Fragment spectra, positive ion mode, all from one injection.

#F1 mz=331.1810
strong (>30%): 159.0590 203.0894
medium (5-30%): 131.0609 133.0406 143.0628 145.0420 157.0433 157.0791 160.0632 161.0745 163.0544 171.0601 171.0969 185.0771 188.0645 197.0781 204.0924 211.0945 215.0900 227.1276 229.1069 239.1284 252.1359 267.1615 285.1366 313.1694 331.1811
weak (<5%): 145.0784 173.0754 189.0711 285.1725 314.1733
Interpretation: Ranked ion formulas (unconfirmed): C14H27N4O3S+ (53% of fragment height). Precursor loses H2O to 313.1694. Small ions: 163.0544 C13H7+, 131.0609 C8H7N2+. tR 4.0 min.

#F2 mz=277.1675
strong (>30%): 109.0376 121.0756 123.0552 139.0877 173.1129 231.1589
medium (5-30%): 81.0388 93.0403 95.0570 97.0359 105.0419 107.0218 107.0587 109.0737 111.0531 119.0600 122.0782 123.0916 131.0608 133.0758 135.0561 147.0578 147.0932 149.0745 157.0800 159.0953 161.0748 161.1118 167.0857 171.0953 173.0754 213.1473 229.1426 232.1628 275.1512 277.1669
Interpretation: Small ions: 167.0857 C13H11+, 131.0608 C8H7N2+, 123.0916 C7H11N2+, 123.0552 C6H7N2O+, 121.0756 C7H9N2+, 119.0600 C7H7N2+. tR 4.0 min.

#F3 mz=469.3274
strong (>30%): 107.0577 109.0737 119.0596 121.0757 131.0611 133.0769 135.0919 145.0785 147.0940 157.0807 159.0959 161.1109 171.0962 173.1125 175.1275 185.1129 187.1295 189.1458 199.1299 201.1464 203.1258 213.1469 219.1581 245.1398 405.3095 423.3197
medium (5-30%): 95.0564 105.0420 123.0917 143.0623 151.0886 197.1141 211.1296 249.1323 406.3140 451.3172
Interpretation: Precursor loses CH2O2 + H2O to 405.3095. Small ions: 135.0919 C8H11N2+, 123.0917 C7H11N2+, 121.0757 C7H9N2+. tR 4.0 min.

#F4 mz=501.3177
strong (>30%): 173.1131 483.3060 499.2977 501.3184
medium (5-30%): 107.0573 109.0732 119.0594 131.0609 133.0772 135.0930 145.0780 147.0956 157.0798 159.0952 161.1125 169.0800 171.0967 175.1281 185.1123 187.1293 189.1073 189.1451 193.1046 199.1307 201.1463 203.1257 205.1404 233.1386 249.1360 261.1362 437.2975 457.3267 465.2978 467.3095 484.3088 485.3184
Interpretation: Precursor loses H2O to 483.3060, CO2 to 457.3267. Small ions: 131.0609 C8H7N2+. tR 4.0 min.

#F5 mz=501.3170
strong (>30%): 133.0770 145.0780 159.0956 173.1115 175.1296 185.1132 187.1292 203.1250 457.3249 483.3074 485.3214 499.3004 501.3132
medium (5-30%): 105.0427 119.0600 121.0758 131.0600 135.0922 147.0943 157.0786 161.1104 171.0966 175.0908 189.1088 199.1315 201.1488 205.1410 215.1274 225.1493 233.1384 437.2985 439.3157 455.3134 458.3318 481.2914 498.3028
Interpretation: Small ions: 131.0600 C8H7N2+, 121.0758 C7H9N2+, 119.0600 C7H7N2+. tR 4.1 min.

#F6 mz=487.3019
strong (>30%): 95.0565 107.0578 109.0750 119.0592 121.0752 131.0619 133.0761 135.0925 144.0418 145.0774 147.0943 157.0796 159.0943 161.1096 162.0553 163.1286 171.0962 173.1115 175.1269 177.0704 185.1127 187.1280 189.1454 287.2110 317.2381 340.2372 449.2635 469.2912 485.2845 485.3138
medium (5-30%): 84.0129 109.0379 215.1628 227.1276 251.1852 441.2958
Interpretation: Precursor loses H2O to 469.2912, CH2O2 to 441.2958. tR 4.1 min.

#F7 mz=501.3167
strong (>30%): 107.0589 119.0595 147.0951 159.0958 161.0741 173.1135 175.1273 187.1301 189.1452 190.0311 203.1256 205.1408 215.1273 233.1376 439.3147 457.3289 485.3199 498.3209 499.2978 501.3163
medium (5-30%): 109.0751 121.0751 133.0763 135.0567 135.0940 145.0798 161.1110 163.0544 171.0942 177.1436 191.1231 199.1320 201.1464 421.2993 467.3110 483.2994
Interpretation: Small ions: 163.0544 C13H7+. tR 4.2 min.

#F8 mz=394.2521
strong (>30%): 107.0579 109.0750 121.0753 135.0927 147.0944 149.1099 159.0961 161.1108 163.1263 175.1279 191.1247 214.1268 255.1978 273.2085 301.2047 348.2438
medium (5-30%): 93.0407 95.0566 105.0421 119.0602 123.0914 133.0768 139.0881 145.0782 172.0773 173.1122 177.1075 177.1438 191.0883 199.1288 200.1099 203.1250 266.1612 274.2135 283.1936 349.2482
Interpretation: Small ions: 123.0914 C7H11N2+, 119.0602 C7H7N2+. tR 4.2 min.

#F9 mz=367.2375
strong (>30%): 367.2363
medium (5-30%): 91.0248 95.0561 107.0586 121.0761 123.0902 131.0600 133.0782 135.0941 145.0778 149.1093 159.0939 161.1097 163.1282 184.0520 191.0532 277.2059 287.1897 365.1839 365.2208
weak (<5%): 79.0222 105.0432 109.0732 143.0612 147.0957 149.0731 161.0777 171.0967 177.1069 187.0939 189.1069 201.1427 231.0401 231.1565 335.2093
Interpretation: Small ions: 131.0600 C8H7N2+, 121.0761 C7H9N2+. tR 4.2 min.

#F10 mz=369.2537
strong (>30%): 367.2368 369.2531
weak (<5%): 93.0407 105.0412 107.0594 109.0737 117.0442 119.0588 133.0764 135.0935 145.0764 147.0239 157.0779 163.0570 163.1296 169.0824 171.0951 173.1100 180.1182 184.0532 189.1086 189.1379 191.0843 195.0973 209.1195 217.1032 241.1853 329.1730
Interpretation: No confident match or formula. tR 4.3 min.

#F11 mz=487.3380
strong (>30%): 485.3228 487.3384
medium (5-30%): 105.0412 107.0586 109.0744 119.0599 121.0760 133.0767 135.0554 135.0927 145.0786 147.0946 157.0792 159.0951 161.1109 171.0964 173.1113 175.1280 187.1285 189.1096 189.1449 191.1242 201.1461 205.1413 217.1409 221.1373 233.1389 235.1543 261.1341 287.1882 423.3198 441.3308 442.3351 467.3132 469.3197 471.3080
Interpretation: Precursor loses CH2O2 to 441.3308. Small ions: 121.0760 C7H9N2+, 119.0599 C7H7N2+. tR 4.4 min.

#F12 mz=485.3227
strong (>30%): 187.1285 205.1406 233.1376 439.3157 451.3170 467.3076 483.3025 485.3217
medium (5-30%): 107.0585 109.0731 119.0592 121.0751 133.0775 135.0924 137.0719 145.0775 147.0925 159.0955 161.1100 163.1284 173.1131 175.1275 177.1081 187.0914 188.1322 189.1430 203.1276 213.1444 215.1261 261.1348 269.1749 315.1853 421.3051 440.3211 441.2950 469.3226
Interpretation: Precursor loses CH2O2 to 439.3157, CH2O2 + H2O to 421.3051. tR 4.5 min.

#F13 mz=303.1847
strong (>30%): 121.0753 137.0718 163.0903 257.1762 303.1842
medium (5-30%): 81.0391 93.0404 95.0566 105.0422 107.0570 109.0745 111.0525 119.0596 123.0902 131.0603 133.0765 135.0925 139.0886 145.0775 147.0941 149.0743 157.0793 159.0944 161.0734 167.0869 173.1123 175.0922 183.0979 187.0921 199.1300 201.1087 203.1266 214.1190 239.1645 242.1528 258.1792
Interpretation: Small ions: 131.0603 C8H7N2+. tR 4.6 min.

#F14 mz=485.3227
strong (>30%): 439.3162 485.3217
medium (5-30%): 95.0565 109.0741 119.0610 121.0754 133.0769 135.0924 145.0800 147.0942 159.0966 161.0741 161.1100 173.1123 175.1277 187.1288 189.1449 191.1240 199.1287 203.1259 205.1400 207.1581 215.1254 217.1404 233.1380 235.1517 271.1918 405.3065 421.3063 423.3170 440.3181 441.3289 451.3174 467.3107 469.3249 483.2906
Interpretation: Precursor loses H2O to 467.3107, CH2O2 to 439.3162, CH2O2 + H2O to 421.3063. tR 4.6 min.

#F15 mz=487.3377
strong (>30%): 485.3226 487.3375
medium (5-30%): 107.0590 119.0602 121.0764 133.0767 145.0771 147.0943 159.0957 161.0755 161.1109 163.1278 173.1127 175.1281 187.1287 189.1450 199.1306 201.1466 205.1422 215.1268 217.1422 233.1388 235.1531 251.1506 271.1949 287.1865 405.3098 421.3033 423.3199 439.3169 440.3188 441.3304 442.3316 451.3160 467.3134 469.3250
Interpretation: Precursor loses 2 H2O to 451.3160, CH2O2 to 441.3304, CH2O2 + H2O to 423.3199. Small ions: 121.0764 C7H9N2+, 119.0602 C7H7N2+. tR 4.6 min.

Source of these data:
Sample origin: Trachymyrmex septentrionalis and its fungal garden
Mass spectrometer: impact HD
This injection: latitude and longitude as deposited: 39.87 N, 74.53 W; extract: dichloromethane:methanol 2:1; material: fungus garden
Study: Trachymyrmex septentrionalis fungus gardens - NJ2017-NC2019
